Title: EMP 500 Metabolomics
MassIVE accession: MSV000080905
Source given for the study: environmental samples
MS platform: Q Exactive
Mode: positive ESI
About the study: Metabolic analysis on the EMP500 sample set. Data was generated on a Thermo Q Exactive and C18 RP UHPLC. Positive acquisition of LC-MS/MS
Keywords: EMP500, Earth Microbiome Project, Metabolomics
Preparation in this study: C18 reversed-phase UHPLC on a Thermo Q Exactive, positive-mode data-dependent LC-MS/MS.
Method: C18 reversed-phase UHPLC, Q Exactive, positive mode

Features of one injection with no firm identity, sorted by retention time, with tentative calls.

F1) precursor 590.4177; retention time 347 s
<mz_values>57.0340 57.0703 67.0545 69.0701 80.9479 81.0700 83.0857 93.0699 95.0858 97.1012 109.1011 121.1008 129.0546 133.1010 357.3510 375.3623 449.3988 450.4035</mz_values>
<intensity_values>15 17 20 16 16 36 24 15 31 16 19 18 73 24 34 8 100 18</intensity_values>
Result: Ion formula probably C31H61NO7P+. Class: Glycerophospholipids. Estimated probability 0.90.
Assigned peaks: 57.0340 C3H5O+ | 57.0703 C4H9+ | 67.0545 C5H7+ | 69.0701 C5H9+ | 81.0700 C6H9+ | 83.0857 C6H11+ | 93.0699 C7H9+ | 95.0858 C7H11+ | 97.1012 C7H13+ | 109.1011 C8H13+ | 121.1008 C9H13+ | 129.0546 C6H9O3+ | 133.1010 C10H13+ | 357.3510 C26H45+ | 375.3623 C26H47O+ | 449.3988 C29H53O3+

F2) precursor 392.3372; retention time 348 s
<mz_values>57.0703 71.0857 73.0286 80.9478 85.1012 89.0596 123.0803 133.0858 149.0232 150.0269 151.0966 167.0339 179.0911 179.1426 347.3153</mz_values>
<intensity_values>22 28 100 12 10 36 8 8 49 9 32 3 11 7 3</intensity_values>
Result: Ion C21H46NO5+, likely [M+NH4]+ of C21H42O5; structure open. Estimated probability 0.78.
Ranked candidates for C21H42O5 [M+NH4]+: CCCCCCCCCCCCCCOCCOCCOCCOC=O (in silico), p=0.19 | other, p=0.81
Assigned peaks: 57.0703 C4H9+ | 71.0857 C5H11+ | 73.0286 C3H5O2+ | 85.1012 C6H13+ | 123.0803 C8H11O+ | 151.0966 C6H15O4+ | 179.0911 C7H15O5+ | 179.1426 C12H19O+

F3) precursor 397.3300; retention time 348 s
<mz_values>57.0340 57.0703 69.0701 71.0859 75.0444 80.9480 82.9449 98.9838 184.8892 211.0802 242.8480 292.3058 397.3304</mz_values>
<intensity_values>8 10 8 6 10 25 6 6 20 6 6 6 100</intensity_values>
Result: Ion formula probably C24H45O4+.

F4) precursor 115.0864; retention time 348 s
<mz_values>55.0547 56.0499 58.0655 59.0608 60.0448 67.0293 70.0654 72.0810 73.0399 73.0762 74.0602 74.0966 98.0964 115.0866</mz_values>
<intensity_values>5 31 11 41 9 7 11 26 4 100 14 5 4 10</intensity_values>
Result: Ion C5H11N2O+, likely [M+H]+ of C5H10N2O; structure open. Estimated probability 0.89.
Ranked candidates for C5H10N2O [M+H]+: N-(1-aminopropylidene)acetamide, CCC(N)=NC(C)=O, p=0.06 | N-ethanimidoyl-N-methylacetamide, CC(=N)N(C)C(C)=O, p=0.05 | other, p=0.89
Assigned peaks: 55.0547 C4H7+ | 56.0499 C3H6N+ | 58.0655 C3H8N+ | 59.0608 C2H7N2+ | 60.0448 C2H6NO+ | 67.0293 C3H3N2+ | 70.0654 C4H8N+ | 72.0810 C4H10N+ | 73.0762 C3H9N2+ | 74.0602 C3H8NO+ | 115.0866 C5H11N2O+ precursor

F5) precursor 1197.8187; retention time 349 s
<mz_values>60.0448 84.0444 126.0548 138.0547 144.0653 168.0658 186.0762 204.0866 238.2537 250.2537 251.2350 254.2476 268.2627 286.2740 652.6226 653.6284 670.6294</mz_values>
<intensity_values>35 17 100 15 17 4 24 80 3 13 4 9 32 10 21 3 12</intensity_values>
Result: By mass alone: 144.0653 C6H10NO3+, 138.0547 C7H8NO2+, 126.0548 C6H8NO2+, 84.0444 C4H6NO+, 60.0448 C2H6NO+. Often a marker: 84.0444 (glutamate or glutamine fragment); isomers are possible.

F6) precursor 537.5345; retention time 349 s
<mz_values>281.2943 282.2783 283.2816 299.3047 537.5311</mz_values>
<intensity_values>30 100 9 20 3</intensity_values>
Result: Tentatively N-[2-(hexadecanoylamino)ethyl]hexadecanamide, CCCCCCCCCCCCCCCC(=O)NCCNC(=O)CCCCCCCCCCCCCCC or a related isomer (C34H68N2O2, [M+H]+). Class: Fatty Acyls. Estimated probability 0.68.
Ranked candidates for C34H68N2O2 [M+H]+: N-[2-(hexadecanoylamino)ethyl]hexadecanamide, CCCCCCCCCCCCCCCC(=O)NCCNC(=O)CCCCCCCCCCCCCCC, p=0.68 | other, p=0.32
Assigned peaks: 281.2943 C18H37N2+ | 282.2783 C18H36NO+ | 299.3047 C18H39N2O+ | 537.5311 C34H69N2O2+ precursor

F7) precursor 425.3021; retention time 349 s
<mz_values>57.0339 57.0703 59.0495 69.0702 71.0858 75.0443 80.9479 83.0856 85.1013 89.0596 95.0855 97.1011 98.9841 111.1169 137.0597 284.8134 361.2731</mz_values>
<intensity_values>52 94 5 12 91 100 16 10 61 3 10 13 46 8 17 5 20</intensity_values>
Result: Tentatively the lipid LPA O-18:0 (C21H45O6P, [M+H]+). Estimated probability 0.52.
Assigned peaks: 57.0339 C3H5O+ | 57.0703 C4H9+ | 59.0495 C3H7O+ | 69.0702 C5H9+ | 71.0858 C5H11+ | 75.0443 C3H7O2+ | 83.0856 C6H11+ | 85.1013 C6H13+ | 95.0855 C7H11+ | 97.1011 C7H13+ | 98.9841 H4O4P+ | 111.1169 C8H15+ | 137.0597 C8H9O2+

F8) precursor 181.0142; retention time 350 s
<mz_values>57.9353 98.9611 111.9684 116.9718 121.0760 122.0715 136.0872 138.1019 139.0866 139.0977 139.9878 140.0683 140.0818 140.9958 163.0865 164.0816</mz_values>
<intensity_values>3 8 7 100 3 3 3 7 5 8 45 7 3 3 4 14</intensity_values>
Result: Reads as inorganic or metal-containing ion. A better scan would help confirm this. Estimated probability 0.78.

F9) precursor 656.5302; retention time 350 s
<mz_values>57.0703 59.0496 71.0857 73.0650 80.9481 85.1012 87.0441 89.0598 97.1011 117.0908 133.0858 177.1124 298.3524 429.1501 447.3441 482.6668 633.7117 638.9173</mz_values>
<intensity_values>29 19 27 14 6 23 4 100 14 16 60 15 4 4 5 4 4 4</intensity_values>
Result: Tentatively CCCCCCCCCCCCCCCCOCCOCCOCCOCCOCCOCCOCCOCCOCCO or a related isomer (C34H70O10, [M+NH4]+). Class: Organooxygen compounds. Estimated probability 0.70.
Ranked candidates for C34H70O10 [M+NH4]+: CCCCCCCCCCCCCCCCOCCOCCOCCOCCOCCOCCOCCOCCOCCO, p=0.70 | other, p=0.30
Assigned peaks: 57.0703 C4H9+ | 59.0496 C3H7O+ | 71.0857 C5H11+ | 73.0650 C4H9O+ | 85.1012 C6H13+ | 87.0441 C4H7O2+ | 97.1011 C7H13+ | 117.0908 C6H13O2+

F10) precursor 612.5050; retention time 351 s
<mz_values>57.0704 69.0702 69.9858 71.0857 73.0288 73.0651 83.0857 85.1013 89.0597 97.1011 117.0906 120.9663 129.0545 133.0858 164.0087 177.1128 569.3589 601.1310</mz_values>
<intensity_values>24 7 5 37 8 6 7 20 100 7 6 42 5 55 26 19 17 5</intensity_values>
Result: Tentatively CCCCCCCCCCCCCCCCOCCOCCOCCOCCOCCOCCOCCOCCO or a related isomer (C32H66O9, [M+NH4]+). Estimated probability 0.66.
Ranked candidates for C32H66O9 [M+NH4]+: CCCCCCCCCCCCCCCCOCCOCCOCCOCCOCCOCCOCCOCCO, p=0.66 | other, p=0.34
Assigned peaks: 57.0704 C4H9+ | 69.0702 C5H9+ | 71.0857 C5H11+ | 73.0288 C3H5O2+ | 73.0651 C4H9O+ | 83.0857 C6H11+ | 85.1013 C6H13+ | 97.1011 C7H13+ | 117.0906 C6H13O2+ | 129.0545 C6H9O3+

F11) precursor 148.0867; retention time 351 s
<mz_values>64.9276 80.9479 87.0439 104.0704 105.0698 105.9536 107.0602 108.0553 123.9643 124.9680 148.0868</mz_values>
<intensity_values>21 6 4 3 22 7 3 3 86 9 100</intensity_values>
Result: Ion formula C8H10N3+; adduct and structure open. A better scan would help confirm this.

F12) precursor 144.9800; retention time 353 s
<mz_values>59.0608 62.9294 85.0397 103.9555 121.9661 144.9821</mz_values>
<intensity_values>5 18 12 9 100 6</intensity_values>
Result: Reads as inorganic or metal-containing ion. A better scan would help confirm this. Estimated probability 0.77.

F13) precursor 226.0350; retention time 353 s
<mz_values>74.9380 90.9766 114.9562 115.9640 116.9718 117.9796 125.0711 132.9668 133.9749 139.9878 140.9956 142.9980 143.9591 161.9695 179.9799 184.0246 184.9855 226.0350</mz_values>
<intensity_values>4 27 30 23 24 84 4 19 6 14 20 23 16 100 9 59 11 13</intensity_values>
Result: Reads as inorganic or metal-containing ion. A better scan would help confirm this. Estimated probability 0.78.

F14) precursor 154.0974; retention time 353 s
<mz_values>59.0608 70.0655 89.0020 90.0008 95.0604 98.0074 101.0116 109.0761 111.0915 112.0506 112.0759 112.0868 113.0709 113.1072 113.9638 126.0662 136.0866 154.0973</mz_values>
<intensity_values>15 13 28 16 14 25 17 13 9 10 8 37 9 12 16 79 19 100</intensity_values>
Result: Ion C7H12N3O+, likely [M+H]+ of C7H11N3O; structure open. Estimated probability 0.85.
Ranked candidates for C7H11N3O [M+H]+: N-Acetylhistamine, CC(=O)NCCc1c[nH]cn1, p=0.24 | other, p=0.76
Assigned peaks: 59.0608 C2H7N2+ | 70.0655 C4H8N+ | 95.0604 C5H7N2+ | 109.0761 C6H9N2+ | 111.0915 C6H11N2+ | 112.0506 C4H6N3O+ | 112.0759 C6H10NO+ | 112.0868 C5H10N3+ | 113.0709 C5H9N2O+ | 126.0662 C5H8N3O+ | 136.0866 C7H10N3+ | 154.0973 C7H12N3O+ precursor

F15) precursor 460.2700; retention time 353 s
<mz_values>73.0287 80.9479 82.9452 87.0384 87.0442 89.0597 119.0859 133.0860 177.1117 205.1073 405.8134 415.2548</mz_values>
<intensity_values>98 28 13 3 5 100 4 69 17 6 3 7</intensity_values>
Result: By mass alone: 133.0860 C6H13O3+, 89.0597 C4H9O2+, 73.0287 C3H5O2+. Often a marker: 133.0860 (polyethylene glycol unit), 89.0597 (polyethylene glycol unit); isomers are possible. Tentative formulas, best first: C26H38NO6+ (score 0.16, explains 72%).
